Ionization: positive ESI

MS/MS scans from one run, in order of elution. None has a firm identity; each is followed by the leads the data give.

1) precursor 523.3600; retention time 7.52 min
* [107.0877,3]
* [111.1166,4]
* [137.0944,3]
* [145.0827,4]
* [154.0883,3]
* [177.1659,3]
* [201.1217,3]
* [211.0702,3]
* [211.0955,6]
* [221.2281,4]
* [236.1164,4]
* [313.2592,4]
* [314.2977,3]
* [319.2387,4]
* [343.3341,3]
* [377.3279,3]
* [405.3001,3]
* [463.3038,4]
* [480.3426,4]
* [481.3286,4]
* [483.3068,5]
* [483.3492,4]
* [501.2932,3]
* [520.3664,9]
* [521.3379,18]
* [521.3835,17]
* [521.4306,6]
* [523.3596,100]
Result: Tentative composition C28H52NaO7+. A better scan would help confirm this.

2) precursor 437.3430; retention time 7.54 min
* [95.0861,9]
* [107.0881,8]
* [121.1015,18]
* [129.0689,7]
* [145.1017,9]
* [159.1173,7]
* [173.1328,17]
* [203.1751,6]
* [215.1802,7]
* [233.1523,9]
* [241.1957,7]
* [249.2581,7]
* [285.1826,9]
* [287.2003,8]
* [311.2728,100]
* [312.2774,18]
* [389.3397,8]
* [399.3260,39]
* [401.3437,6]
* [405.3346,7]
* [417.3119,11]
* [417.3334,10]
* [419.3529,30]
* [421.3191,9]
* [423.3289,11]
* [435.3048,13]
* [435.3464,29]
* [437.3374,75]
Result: Low-mass fragments fit 173.1328 C13H17+, 159.1173 C12H15+, 129.0689 C10H9+, 121.1015 C9H13+, 95.0861 C7H11+.

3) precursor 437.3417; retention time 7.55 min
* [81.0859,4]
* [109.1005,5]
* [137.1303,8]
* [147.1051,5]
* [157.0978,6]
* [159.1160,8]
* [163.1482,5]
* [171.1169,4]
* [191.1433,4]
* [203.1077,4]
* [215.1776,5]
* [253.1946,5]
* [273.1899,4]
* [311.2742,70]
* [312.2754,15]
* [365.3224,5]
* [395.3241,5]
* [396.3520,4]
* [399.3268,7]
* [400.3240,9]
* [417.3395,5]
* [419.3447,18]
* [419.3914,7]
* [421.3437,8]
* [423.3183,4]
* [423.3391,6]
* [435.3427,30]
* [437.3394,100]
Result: Tentative composition C30H45O2+.

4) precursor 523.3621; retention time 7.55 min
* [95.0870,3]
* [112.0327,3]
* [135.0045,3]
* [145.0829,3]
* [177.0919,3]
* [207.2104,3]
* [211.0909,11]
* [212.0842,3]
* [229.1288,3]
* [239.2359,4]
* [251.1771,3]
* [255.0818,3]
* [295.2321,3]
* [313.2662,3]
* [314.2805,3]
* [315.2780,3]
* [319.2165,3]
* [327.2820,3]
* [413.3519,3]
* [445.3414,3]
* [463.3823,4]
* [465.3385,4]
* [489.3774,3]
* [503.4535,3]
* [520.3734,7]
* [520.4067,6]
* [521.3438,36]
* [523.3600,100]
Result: Tentative composition C28H52NaO7+. A better scan would help confirm this.

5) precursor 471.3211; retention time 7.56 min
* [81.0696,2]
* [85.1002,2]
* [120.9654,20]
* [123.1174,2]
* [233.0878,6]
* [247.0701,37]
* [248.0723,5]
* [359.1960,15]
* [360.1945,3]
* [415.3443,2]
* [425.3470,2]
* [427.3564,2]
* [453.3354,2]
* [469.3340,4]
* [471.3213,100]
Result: Ion C24H49NaO5P+, likely [M+Na]+ of C24H49O5P; structure open. A better scan would help confirm this.
Chance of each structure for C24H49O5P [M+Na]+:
  bis(2-ethylhexyl) (2-ethyl-6-oxohexyl) phosphate, CCCCC(CC)COP(=O)(OCC(CC)CCCC)OCC(CC)CCCC=O: 35%
  other: 65%

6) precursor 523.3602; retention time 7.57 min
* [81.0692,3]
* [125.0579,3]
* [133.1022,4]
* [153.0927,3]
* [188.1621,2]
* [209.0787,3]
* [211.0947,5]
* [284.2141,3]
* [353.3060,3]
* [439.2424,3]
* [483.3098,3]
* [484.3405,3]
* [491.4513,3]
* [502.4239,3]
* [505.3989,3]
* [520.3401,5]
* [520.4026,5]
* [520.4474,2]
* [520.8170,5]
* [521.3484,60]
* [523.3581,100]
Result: Tentative composition C28H52NaO7+. A better scan would help confirm this.

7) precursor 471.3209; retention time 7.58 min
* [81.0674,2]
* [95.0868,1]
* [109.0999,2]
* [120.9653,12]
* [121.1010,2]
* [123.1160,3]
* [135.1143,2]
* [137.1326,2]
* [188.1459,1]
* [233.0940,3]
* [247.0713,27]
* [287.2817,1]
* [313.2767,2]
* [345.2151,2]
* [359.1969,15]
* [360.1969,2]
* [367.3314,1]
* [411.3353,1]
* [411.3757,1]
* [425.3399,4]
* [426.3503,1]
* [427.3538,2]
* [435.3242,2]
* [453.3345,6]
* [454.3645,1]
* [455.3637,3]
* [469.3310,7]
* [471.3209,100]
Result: Ion C24H49NaO5P+, likely [M+Na]+ of C24H49O5P; structure open.

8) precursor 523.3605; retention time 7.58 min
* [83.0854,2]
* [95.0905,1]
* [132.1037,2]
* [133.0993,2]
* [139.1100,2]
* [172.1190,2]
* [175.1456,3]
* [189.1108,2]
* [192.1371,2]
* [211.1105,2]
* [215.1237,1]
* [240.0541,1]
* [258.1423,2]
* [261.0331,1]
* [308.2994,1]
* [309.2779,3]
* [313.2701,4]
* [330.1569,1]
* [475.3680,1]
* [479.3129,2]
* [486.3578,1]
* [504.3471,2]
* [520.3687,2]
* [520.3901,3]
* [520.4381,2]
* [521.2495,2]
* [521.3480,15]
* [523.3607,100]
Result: Tentative composition C28H52NaO7+. A better scan would help confirm this.

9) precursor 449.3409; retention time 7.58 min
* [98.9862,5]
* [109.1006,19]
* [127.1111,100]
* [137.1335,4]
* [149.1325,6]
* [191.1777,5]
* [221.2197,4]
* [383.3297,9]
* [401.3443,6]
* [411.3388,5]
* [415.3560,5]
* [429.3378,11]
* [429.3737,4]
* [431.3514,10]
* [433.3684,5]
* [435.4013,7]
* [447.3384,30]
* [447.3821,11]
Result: Low-mass fragments fit 149.1325 C11H17+, 109.1006 C8H13+.

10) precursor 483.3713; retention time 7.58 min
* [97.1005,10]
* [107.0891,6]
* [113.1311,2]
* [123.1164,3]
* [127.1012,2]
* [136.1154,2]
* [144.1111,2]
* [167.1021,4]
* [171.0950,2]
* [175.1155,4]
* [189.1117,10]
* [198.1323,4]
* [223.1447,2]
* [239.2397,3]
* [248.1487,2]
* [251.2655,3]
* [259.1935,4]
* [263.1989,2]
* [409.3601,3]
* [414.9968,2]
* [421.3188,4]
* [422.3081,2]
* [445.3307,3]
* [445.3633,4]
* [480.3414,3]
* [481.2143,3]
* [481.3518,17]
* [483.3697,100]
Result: Low-mass fragments fit 123.1164 C9H15+, 97.1005 C7H13+.

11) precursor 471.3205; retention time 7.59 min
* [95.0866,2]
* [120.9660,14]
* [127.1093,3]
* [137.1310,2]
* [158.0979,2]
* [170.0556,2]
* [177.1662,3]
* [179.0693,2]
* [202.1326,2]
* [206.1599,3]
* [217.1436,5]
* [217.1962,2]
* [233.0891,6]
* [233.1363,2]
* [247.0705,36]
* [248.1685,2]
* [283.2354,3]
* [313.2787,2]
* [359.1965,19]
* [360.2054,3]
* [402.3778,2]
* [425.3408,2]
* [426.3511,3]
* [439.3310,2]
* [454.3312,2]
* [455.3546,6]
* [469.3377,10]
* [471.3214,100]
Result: Ion C24H49NaO5P+, likely [M+Na]+ of C24H49O5P; structure open.
Chance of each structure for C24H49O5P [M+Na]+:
  bis(2-ethylhexyl) (2-ethyl-6-oxohexyl) phosphate, CCCCC(CC)COP(=O)(OCC(CC)CCCC)OCC(CC)CCCC=O: 48%
  other: 52%

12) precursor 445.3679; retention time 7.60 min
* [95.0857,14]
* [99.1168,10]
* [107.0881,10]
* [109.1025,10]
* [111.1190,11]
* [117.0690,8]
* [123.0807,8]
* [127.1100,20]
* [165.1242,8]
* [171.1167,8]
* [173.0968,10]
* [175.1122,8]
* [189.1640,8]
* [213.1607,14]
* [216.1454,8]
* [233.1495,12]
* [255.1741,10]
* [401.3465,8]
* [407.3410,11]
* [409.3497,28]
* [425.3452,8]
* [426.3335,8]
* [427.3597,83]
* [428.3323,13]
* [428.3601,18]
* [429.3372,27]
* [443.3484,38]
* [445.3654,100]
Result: Tentative composition C29H49O3+.

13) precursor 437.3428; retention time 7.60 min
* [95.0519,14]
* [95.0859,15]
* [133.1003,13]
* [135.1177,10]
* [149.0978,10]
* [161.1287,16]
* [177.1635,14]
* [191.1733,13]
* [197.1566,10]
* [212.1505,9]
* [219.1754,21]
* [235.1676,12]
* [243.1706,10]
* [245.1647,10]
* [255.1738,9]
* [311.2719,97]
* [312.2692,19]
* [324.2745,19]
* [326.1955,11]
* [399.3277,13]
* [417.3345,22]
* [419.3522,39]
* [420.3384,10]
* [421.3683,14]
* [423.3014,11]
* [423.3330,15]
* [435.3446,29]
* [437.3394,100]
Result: Tentative composition C30H45O2+. A better scan would help confirm this.

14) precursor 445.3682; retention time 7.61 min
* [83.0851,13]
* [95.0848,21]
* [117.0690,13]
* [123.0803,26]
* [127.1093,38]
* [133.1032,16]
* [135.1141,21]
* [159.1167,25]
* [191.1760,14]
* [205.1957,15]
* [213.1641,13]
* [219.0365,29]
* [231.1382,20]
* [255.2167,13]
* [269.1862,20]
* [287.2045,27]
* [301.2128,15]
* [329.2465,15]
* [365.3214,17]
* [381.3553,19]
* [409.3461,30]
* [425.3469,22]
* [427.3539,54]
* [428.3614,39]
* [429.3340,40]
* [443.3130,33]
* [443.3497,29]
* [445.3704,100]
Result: Losses from the precursor: 2 H2O to 409.3461. Low-mass fragments fit 159.1167 C12H15+, 123.0803 C8H11O+, 117.0690 C9H9+, 95.0848 C7H11+, 83.0851 C6H11+.

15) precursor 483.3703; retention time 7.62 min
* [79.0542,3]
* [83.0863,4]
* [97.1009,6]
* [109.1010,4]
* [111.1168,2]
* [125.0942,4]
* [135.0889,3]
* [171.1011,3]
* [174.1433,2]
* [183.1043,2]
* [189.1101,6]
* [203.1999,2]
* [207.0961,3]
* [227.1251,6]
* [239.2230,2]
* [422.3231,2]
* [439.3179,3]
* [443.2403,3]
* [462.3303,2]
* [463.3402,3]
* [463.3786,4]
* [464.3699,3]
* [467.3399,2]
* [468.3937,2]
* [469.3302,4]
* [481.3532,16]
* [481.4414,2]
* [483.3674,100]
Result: Tentative composition C28H51O6+. A better scan would help confirm this.

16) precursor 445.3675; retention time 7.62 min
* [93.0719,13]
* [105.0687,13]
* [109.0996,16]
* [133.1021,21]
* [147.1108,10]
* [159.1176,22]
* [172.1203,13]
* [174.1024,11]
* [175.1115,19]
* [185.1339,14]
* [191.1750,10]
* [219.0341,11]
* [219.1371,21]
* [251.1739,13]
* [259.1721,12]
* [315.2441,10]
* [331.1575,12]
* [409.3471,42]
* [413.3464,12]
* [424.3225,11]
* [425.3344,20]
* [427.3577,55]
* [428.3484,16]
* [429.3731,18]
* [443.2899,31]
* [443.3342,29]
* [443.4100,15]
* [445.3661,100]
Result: Losses from the precursor: H2O to 427.3577, 2 H2O to 409.3471. Composition C29H49O3+; not identified further.

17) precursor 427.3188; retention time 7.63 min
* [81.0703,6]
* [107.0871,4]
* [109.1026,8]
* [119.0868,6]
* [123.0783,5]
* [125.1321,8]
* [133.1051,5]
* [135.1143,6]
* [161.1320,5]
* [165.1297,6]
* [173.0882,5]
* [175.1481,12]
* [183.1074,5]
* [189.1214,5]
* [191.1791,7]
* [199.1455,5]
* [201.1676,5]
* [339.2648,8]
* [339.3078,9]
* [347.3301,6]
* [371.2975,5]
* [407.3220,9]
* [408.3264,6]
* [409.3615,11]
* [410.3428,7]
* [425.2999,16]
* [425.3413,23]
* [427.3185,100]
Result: Low-mass fragments fit 161.1320 C12H17+, 125.1321 C9H17+, 81.0703 C6H9+.

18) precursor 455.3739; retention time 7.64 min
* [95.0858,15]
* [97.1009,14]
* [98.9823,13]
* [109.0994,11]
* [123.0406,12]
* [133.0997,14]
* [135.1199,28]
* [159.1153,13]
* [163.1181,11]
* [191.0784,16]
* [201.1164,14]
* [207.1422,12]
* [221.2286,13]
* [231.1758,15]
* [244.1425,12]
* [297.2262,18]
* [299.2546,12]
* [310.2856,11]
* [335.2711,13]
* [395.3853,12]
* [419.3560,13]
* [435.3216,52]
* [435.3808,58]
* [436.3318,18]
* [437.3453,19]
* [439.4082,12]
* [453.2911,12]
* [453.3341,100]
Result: Low-mass fragments fit 97.1009 C7H13+, 95.0858 C7H11+.

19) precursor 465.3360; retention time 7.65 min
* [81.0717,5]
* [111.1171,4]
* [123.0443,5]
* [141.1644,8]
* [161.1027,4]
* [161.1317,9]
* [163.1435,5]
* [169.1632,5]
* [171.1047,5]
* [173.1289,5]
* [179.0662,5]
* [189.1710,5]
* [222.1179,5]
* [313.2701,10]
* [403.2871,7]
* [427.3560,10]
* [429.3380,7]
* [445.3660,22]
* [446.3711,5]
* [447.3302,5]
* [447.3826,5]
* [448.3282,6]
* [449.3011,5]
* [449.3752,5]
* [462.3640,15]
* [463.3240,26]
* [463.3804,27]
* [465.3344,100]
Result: Low-mass fragments fit 163.1435 C7H19N2O2+, 161.1317 C12H17+, 123.0443 C7H7O2+, 111.1171 C8H15+.
